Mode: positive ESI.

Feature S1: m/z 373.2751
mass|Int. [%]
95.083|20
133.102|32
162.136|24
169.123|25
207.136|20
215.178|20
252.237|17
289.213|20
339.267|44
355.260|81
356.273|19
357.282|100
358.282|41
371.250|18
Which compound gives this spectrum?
Ion formula probably C24H37O3+. A better scan would help confirm this. RT 343 s.

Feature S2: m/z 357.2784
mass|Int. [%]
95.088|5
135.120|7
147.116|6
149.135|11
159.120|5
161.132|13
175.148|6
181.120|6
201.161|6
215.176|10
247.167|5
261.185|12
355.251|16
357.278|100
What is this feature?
Ion formula C24H37O2+; adduct and structure open. RT 344 s.

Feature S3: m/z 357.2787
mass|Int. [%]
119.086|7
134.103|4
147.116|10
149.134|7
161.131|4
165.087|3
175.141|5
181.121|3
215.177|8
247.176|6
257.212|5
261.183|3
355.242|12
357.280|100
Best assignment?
Ion formula C24H37O2+; adduct and structure open. RT 345 s.

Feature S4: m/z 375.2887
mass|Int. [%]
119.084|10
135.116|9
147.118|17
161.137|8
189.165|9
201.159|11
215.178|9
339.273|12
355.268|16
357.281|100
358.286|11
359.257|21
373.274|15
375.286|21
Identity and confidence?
Ion formula C24H39O3+; adduct and structure open. RT 345 s.

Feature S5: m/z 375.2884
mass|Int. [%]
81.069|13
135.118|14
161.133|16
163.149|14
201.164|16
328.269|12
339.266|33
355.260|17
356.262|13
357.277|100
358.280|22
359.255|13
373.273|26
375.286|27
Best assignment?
Ion formula C24H39O3+; adduct and structure open. RT 346 s.

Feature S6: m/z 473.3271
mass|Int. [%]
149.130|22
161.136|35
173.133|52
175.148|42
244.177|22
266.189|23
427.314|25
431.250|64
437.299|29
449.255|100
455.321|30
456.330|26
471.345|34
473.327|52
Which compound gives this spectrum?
Fragments with one fitting formula: 173.133 C13H17+. No formula scored well. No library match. RT 347 s.

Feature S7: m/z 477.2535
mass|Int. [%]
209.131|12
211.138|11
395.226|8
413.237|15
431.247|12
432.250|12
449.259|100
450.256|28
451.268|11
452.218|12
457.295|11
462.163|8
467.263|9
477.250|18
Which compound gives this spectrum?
Precursor loses CO to 449.259, CH2O2 to 431.247, CH2O2 + H2O to 413.237. No formula scored well. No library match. RT 349 s.

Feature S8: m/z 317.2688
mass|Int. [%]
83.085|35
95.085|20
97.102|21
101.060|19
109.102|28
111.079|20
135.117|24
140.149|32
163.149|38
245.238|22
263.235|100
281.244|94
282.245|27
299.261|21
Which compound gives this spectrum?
C18H37O4+; most likely C18H36O4 as [M+H]+. No structure assigned. RT 350 s.

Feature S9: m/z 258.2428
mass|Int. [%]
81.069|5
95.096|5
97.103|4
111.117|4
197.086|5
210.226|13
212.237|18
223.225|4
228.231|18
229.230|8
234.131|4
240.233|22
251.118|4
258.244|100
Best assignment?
Ion formula C15H32NO2+; adduct and structure open. RT 351 s.

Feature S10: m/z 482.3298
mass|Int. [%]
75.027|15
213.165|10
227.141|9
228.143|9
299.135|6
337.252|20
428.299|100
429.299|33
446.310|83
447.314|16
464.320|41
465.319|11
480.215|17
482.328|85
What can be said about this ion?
Tentatively CSCCNC(=O)CCC(C)C1CCC2C3C(O)CC4CC(O)CCC4(C)C3CC(O)C12C or a related isomer (C27H47NO4S, [M+H]+). Likely class: Steroids and steroid derivatives. RT 351 s.
Possible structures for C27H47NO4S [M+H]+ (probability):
- CSCCNC(=O)CCC(C)C1CCC2C3C(O)CC4CC(O)CCC4(C)C3CC(O)C12C (0.41)
- CSCCNC(=O)CCC(C)C1CCC2C3C(O)C(O)C4CC(O)CCC4(C)C3CCC12C (0.12)
- other (0.47)
Assigned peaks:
- 75.027 C3H7S+
- 337.252 C24H33O+ (C3H15NO3S lost)
- 428.299 C27H42NOS+ (3 H2O lost)
- 446.310 C27H44NO2S+ (2 H2O lost)
- 464.320 C27H46NO3S+ (H2O lost)
- 482.328 C27H48NO4S+ (precursor)

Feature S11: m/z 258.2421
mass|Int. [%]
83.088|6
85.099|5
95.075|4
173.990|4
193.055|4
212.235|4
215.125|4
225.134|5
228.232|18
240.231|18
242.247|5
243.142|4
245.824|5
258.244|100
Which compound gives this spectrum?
Precursor loses H2O to 240.231, CH2O to 228.232. No formula scored well. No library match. RT 351 s.

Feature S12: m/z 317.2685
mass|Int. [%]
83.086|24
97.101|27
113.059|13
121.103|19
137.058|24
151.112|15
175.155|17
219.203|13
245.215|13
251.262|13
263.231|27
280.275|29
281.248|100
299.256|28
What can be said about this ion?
Tentatively 9,10-Dihydroxystearic acid, CCCCCCCCC(O)C(O)CCCCCCCC(=O)O or a related isomer (C18H36O4, [M+H]+). RT 352 s.

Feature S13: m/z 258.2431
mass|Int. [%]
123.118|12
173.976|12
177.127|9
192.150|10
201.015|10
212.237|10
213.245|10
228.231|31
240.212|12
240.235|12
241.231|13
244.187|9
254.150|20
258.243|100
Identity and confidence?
Ion formula probably C15H32NO2+. RT 353 s.

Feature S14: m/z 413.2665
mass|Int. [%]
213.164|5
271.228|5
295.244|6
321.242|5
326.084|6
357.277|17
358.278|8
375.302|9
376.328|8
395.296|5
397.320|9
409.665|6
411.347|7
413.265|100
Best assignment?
Ion formula C24H38NaO4+; adduct and structure open. This ion alone may not settle the call. RT 353 s.

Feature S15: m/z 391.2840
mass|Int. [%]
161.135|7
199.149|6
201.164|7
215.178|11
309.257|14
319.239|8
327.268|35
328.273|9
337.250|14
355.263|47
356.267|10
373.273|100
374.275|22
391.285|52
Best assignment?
[M+H]+ of C24H38O4; probably 12-Ketolithocholic acid, CC(CCC(=O)O)C1CCC2C3CCC4CC(O)CCC4(C)C3CC(=O)C12C or a near isomer. RT 354 s.
Possible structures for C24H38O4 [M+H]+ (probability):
- 12-Ketolithocholic acid, CC(CCC(=O)O)C1CCC2C3CCC4CC(O)CCC4(C)C3CC(=O)C12C (0.39)
- CC(CCC(=O)O)C1CCC2C3CCC4CCCCC4(C)C3C(=O)C(O)C12C (0.07)
- 3beta-Hydroxy-11-oxo-5beta-cholan-24-oic Acid, CC(CCC(=O)O)C1CCC2C3CCC4CC(O)CCC4(C)C3C(=O)CC12C (0.04)
- 3a,7k-chenodeoxy-cholic-acid, CC(CCC(=O)O)C1CCC2C3C(=O)CC4CC(O)CCC4(C)C3CCC12C (0.04)
- 7beta-Hydroxy-12-oxo-5beta-cholan-24-oic Acid, CC(CCC(=O)O)C1CCC2C3C(O)CC4CCCCC4(C)C3CC(=O)C12C (0.04)
- other (0.42)
Assigned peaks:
- 201.164 C15H21+ (C9H18O4 lost)
- 309.257 C23H33+ (CH6O4 lost)
- 327.268 C23H35O+ (CH2O2 + H2O lost)
- 355.263 C24H35O2+ (2 H2O lost)
- 373.273 C24H37O3+ (H2O lost)
- 391.285 C24H39O4+ (precursor)

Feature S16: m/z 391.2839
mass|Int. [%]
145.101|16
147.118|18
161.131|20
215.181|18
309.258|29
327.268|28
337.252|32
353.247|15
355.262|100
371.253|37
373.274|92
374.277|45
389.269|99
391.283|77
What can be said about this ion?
Ion formula C24H39O4+; adduct and structure open. RT 355 s.

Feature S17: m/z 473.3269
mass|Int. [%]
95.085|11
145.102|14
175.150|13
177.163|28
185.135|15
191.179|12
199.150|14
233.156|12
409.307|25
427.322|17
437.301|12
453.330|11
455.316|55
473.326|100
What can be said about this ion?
Ion formula probably C29H45O5+. The call may need more than this one scan. RT 358 s.

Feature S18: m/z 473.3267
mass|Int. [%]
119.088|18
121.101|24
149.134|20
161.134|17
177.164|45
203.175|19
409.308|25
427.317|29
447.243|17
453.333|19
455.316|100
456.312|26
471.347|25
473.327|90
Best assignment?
Precursor loses H2O to 455.316. Fragments with one fitting formula: 121.101 C9H13+. No formula scored well. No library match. RT 359 s.

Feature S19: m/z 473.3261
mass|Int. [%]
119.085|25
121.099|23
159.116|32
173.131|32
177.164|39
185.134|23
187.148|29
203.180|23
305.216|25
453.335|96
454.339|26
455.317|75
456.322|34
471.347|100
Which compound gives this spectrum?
Ion formula probably C29H45O5+. This ion alone may not settle the call. RT 360 s.

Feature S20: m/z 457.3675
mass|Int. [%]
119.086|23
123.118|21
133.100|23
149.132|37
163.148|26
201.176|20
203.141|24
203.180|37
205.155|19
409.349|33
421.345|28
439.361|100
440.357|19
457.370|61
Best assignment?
Precursor loses 2 H2O to 421.345. Fragments with one fitting formula: 163.148 C12H19+, 119.086 C9H11+. No formula scored well. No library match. RT 361 s.

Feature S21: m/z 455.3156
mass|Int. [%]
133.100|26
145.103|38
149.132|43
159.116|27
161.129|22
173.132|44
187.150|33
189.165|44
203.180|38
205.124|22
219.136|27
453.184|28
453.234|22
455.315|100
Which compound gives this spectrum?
Ion formula C29H43O4+; adduct and structure open. RT 363 s.

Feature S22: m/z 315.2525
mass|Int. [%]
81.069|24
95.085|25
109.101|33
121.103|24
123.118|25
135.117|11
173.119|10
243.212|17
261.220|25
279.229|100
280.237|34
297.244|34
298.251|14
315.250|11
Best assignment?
Ion formula C18H35O4+; adduct and structure open. A better scan would help confirm this. RT 364 s.

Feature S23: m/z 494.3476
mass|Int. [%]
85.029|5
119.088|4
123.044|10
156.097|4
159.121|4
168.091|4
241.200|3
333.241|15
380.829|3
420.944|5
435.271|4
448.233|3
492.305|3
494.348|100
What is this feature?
Ion formula probably C28H48NO6+. RT 364 s.

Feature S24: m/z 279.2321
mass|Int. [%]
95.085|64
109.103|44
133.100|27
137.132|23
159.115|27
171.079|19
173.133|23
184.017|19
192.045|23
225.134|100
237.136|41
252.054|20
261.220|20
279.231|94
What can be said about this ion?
Ion formula probably C18H31O2+. Much of the strong signal is not assigned to this ion. RT 364 s.

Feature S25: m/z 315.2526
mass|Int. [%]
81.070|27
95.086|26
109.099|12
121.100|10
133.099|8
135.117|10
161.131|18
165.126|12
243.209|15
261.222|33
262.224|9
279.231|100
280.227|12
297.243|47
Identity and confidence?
C18H35O4+; most likely C18H34O4 as [M+H]+. No structure assigned. A better scan would help confirm this. RT 365 s.
Assigned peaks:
- 81.070 C6H9+
- 95.086 C7H11+
- 135.117 C10H15+ (C8H20O4 lost)
- 161.131 C12H17+ (C6H18O4 lost)
- 165.126 C11H17O+ (C7H18O3 lost)
- 279.231 C18H31O2+ (2 H2O lost)
- 297.243 C18H33O3+ (H2O lost)

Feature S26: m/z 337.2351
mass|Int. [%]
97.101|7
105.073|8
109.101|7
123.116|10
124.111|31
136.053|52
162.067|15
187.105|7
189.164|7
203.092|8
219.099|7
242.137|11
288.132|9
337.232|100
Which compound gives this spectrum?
Fragments with one fitting formula: 123.116 C9H15+, 109.101 C8H13+, 97.101 C7H13+. No formula scored well. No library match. RT 366 s.

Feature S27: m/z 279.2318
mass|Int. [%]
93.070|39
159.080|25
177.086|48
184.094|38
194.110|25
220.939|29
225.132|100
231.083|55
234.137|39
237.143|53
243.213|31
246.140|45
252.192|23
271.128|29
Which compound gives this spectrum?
Ion formula probably C18H31O2+. Much of the strong signal is not assigned to this ion. RT 367 s.

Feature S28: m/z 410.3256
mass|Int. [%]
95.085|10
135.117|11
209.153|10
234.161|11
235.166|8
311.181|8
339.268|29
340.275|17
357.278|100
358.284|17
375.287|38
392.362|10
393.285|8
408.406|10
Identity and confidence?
Tentatively ChenoDeoxyCholic acid, CC(CCC(=O)O)C1CCC2C3C(O)CC4CC(O)CCC4(C)C3CCC12C or a related isomer (C24H40O4, [M+NH4]+). RT 367 s.
Possible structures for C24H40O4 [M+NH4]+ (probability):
- Hyodeoxycholic acid, CC(CCC(=O)O)C1CCC2C3CC(O)C4CC(O)CCC4(C)C3CCC12C (0.07)
- ChenoDeoxyCholic acid, CC(CCC(=O)O)C1CCC2C3C(O)CC4CC(O)CCC4(C)C3CCC12C (0.05)
- Deoxycholic acid, CC(CCC(=O)O)C1CCC2C3CCC4CC(O)CCC4(C)C3CC(O)C12C (0.03)
- Isodeoxycholic acid, CC(CCC(=O)O)C1CCC2C3C(O)CC4CCCCC4(C)C3CC(O)C12C (0.03)
- other (0.82)
Assigned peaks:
- 95.085 C7H11+
- 135.117 C10H15+
- 209.153 C13H21O2+
- 234.161 C15H22O2+•
- 339.268 C24H35O+ (H9NO3 lost)
- 340.275 C24H36O+•
- 357.278 C24H37O2+ (2 H2O + NH3 lost)

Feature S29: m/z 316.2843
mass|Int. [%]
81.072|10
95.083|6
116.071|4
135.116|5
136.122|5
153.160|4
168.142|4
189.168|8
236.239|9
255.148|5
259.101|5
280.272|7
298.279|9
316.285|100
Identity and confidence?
Ion formula probably C18H38NO3+. RT 369 s.

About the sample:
Organism or sample type: Mus musculus
Mass spectrometer: Bruker impact HD (Q-TOF)
Time: embryonic day 15.5
Dataset: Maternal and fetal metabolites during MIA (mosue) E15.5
Keywords: pregnancy, microbiome, fetomaternal, E15.5
